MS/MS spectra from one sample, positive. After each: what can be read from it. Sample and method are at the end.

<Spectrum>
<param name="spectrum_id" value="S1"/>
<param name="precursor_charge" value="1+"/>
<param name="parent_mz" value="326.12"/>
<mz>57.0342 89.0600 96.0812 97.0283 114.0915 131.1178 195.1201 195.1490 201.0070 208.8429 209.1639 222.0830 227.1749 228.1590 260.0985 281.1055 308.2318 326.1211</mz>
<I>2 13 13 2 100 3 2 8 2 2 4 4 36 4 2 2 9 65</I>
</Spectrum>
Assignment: Fragments with one fitting formula: 96.0812 C6H10N+, 89.0600 C4H9O2+. RT = 1.4 min

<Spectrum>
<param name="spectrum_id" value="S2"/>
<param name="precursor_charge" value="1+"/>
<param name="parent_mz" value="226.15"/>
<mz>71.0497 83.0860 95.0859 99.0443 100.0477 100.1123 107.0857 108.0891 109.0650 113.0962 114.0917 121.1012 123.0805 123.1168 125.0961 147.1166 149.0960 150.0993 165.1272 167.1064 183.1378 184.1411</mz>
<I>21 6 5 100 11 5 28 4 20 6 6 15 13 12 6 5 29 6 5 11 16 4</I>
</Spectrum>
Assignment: Unknown. RT = 1.4 min

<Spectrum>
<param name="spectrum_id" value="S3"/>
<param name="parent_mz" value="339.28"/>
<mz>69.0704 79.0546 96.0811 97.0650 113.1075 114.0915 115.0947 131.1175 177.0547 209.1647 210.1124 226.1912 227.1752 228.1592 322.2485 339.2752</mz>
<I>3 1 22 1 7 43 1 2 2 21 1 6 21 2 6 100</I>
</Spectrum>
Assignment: Fragments with one fitting formula: 113.1075 C6H13N2+, 96.0811 C6H10N+, 69.0704 C5H9+. RT = 1.4 min

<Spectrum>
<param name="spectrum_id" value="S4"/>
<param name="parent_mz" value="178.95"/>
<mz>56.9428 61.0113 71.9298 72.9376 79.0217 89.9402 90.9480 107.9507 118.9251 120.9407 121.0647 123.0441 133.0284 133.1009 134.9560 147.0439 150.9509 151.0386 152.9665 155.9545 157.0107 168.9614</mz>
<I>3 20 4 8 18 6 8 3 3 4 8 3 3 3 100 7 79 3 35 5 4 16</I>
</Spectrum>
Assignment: Likely inorganic or metal-containing ion. RT = 1.4 min

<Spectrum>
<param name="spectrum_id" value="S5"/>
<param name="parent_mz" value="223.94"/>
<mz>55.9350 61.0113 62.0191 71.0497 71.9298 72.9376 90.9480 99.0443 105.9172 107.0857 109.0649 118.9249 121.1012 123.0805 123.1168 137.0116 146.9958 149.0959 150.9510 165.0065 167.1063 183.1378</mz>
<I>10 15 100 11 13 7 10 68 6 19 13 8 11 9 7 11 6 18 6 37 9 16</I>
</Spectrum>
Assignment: Likely inorganic or metal-containing ion. A better scan would help confirm this. RT = 1.4 min

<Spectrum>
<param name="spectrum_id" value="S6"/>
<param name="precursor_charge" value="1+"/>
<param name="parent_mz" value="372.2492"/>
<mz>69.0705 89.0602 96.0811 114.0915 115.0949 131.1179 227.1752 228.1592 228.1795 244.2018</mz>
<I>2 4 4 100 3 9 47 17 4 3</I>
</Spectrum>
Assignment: Unassigned. RT = 1.5 min

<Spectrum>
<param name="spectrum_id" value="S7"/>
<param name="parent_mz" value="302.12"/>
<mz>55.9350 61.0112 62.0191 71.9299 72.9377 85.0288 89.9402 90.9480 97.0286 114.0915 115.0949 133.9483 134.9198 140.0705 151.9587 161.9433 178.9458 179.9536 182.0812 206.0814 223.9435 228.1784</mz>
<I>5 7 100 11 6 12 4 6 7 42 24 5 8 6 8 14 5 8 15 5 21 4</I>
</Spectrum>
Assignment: Fragments with one fitting formula: 85.0288 C4H5O2+. RT = 1.5 min

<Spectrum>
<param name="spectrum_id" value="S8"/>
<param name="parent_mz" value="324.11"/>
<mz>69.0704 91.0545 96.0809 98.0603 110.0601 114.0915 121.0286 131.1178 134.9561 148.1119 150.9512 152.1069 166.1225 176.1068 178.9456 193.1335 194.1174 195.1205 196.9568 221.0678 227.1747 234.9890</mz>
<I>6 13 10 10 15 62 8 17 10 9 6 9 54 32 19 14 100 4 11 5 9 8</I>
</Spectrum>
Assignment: Fragments with one fitting formula: 148.1119 C10H14N+, 96.0809 C6H10N+, 91.0545 C7H7+, 69.0704 C5H9+. RT = 1.5 min

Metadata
Species: Euphorbiaceae
Instrument: Q-Exactive Plus
Preparation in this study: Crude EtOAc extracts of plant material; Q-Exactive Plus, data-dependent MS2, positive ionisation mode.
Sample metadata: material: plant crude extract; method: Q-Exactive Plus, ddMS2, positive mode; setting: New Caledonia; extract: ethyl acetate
Project: New Caledonian Euphorbiaceae part1
Tags: euphorbiaceae, new-caledonia
